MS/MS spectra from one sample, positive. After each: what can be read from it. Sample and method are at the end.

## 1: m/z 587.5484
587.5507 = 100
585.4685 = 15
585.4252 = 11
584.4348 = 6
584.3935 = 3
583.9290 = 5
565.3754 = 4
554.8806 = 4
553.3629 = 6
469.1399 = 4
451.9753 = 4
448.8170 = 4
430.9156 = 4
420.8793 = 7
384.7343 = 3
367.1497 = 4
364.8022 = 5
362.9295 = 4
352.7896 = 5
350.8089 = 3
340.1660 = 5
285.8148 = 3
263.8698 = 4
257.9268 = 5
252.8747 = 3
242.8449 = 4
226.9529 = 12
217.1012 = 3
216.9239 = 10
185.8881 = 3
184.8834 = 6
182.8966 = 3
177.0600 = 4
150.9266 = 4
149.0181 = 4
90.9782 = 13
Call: Composition C36H72N2NaO2+; not identified further. Another ion of the same compound would help confirm this. Retention 8.9 min.

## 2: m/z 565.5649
565.5651 = 100 C36H73N2O2+ (precursor)
563.3706 = 5
447.2970 = 3
430.9147 = 10
362.9251 = 13
327.3357 = 13 C20H43N2O+
311.3114 = 12
310.3095 = 70 C20H40NO+
309.3200 = 14
300.3105 = 3
299.3031 = 15
283.2819 = 11
282.2788 = 63 C18H36NO+
281.2941 = 10 C18H37N2+
273.1210 = 3
255.1581 = 3
226.9490 = 22
226.1707 = 3
186.1234 = 3
158.9622 = 9
117.0907 = 8 C6H13O2+
99.0806 = 5 C6H11O+
90.9763 = 10
Call: [M+H]+ of C36H72N2O2; probably N-[2-(hexadecanoylamino)ethyl]octadecanamide, CCCCCCCCCCCCCCCCCC(=O)NCCNC(=O)CCCCCCCCCCCCCCC or a near isomer. Confidence 0.75. Retention 9.0 min.
Possible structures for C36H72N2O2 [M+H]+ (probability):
- N-[2-(hexadecanoylamino)ethyl]octadecanamide, CCCCCCCCCCCCCCCCCC(=O)NCCNC(=O)CCCCCCCCCCCCCCC: 75%
- something else: 25%

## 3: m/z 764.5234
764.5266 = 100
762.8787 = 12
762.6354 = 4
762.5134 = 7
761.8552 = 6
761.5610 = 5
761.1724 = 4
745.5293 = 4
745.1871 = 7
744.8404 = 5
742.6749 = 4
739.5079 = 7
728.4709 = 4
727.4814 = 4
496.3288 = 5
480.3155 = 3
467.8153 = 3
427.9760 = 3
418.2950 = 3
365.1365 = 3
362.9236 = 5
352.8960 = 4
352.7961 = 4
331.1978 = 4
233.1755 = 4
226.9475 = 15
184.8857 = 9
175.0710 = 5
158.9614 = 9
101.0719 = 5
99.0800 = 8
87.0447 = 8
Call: Ion formula probably C43H75NO8P+. A better scan would help confirm this. Retention 9.0 min.

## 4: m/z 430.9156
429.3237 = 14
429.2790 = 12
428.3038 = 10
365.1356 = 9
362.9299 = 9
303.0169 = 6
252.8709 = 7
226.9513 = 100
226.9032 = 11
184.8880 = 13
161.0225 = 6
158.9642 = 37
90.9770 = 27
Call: Likely inorganic or metal-containing ion. Confidence 0.80. Retention 9.0 min.

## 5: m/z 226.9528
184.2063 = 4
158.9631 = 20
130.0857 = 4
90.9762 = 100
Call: Likely salt cluster ion: C3HO4F3Na3+. Confidence 0.97. Retention 9.0 min.

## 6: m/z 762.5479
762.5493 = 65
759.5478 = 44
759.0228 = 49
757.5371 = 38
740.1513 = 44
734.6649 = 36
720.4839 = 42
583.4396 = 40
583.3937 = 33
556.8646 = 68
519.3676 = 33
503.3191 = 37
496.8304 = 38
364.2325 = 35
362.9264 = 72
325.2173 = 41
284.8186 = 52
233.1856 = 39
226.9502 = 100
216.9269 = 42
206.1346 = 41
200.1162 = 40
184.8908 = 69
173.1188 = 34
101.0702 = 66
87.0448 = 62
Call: Composition C42H77NNaO9+; not identified further. Another ion of the same compound would help confirm this. Much of the strong signal is not assigned to this ion. Retention 9.1 min.

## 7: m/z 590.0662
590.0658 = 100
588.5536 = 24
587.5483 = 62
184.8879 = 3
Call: Likely inorganic or metal-containing ion. A better scan would help confirm this. Confidence 0.78. Retention 9.1 min.

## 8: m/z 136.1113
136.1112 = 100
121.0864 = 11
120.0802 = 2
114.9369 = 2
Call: Ion formula probably C9H14N+. Retention 9.1 min.

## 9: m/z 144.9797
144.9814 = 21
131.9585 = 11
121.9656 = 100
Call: Likely inorganic or metal-containing ion. Confidence 0.80. Retention 9.1 min.

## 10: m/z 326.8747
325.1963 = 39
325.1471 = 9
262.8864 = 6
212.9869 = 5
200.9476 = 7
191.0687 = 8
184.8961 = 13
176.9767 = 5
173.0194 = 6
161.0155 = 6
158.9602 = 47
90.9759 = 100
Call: Likely salt cluster ion: C2H6O6Cl2Na4K+. Confidence 0.97. Retention 9.2 min.

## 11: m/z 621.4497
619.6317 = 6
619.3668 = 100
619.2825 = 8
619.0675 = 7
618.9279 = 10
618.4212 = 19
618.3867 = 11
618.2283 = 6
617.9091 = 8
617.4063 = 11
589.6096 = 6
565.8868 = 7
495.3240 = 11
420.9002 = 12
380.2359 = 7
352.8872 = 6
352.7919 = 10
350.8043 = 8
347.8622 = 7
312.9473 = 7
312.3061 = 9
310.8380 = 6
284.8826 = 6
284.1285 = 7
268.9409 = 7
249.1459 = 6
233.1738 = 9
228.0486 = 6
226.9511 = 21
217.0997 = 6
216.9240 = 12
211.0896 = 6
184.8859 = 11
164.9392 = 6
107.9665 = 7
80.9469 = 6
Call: Ion formula probably C38H62NaO5+. Another ion of the same compound would help confirm this. Much of the strong signal is not assigned to this ion. Retention 9.2 min.

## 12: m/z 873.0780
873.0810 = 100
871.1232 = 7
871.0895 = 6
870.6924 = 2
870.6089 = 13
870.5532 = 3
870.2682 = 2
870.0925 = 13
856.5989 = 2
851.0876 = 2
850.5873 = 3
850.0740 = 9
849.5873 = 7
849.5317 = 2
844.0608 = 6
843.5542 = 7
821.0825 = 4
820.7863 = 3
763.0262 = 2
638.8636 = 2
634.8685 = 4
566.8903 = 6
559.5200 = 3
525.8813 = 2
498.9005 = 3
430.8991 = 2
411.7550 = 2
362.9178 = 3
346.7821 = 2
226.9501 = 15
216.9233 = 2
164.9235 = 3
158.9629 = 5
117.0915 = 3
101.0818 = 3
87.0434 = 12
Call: By mass alone: 117.0915 C6H13O2+, 101.0818 C3H9N4+, 87.0434 C4H7O2+. No confident formula. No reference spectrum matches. Retention 9.3 min.

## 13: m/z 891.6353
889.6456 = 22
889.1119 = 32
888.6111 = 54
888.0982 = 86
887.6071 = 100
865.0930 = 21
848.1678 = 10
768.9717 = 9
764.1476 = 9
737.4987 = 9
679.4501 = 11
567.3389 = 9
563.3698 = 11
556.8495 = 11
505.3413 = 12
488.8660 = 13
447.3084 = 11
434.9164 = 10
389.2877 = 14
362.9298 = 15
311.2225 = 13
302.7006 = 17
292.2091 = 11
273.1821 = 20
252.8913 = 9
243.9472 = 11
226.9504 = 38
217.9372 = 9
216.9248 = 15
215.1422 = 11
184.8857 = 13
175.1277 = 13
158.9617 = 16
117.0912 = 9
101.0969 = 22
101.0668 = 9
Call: By mass alone: 117.0912 C6H13O2+, 101.0969 C6H13O+. No confident formula. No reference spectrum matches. Retention 9.4 min.

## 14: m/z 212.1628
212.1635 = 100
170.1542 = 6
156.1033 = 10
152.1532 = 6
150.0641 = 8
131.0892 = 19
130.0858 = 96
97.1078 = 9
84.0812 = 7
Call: By mass alone: 170.1542 C10H20NO+. No confident formula. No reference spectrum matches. Retention 9.4 min.

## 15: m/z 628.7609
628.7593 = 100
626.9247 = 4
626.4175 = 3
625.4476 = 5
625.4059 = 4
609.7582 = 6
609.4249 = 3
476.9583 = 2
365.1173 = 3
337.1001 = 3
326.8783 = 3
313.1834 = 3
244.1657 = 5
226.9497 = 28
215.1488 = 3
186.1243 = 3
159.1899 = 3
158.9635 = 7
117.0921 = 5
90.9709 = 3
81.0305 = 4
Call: Likely inorganic or metal-containing ion. A better scan would help confirm this. Confidence 0.76. Retention 9.4 min.

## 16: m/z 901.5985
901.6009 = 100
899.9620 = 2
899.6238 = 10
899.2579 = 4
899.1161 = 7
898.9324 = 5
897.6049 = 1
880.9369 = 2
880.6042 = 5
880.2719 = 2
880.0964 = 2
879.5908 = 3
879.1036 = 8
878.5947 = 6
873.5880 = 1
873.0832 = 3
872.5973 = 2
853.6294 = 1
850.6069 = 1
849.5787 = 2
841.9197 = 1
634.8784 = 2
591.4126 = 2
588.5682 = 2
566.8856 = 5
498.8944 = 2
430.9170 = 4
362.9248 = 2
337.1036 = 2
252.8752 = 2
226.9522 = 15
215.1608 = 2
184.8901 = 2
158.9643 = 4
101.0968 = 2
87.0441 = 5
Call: By mass alone: 101.0968 C6H13O+, 87.0441 C4H7O2+. No confident formula. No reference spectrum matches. Retention 9.4 min.

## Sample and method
Sample origin: Homo sapiens
Instrument: maXis
Material: feces
Title: Danone fermentation study
